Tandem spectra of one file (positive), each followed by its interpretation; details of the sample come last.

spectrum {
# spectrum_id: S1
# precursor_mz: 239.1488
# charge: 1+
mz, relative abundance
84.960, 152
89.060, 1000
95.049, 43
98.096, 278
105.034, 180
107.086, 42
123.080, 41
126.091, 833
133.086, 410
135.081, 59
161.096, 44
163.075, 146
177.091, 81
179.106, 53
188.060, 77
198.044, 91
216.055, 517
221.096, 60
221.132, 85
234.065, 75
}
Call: Likely pentaethylene glycol, OCCOCCOCCOCCOCCO or a close isomer (C10H22O6, [M+H]+). Observed at 2.6 min.

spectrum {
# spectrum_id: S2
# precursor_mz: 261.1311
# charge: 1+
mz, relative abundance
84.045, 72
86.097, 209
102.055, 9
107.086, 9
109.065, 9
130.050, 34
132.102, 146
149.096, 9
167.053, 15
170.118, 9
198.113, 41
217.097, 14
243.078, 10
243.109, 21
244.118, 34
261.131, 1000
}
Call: By mass alone: 132.102 C6H14NO2+, 86.097 C5H12N+, 84.045 C4H6NO+. Often a marker: 86.097 (leucine or isoleucine immonium), 84.045 (glutamate or glutamine fragment); isomers are possible. Observed at 2.5 min.

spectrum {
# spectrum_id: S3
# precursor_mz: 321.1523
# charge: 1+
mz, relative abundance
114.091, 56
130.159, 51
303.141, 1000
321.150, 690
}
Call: Precursor loses H2O to 303.141. By mass alone: 130.159 C8H20N+, 114.091 C6H12NO+. Ranked ion formulas (unconfirmed): C18H25O3S+ 0.34. Observed at 2.7 min.

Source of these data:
Source given for the study: environmental samples
Acquired on: Q Exactive
Preparation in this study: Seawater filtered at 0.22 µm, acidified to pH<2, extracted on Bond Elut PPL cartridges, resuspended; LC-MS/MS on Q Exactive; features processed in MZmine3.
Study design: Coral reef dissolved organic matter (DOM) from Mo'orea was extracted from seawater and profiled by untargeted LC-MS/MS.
Material: seawater DOM (PPL extract)
Method: Q Exactive LC-MS/MS, PPL extract
Setting: coral reef, Mo'orea
Project: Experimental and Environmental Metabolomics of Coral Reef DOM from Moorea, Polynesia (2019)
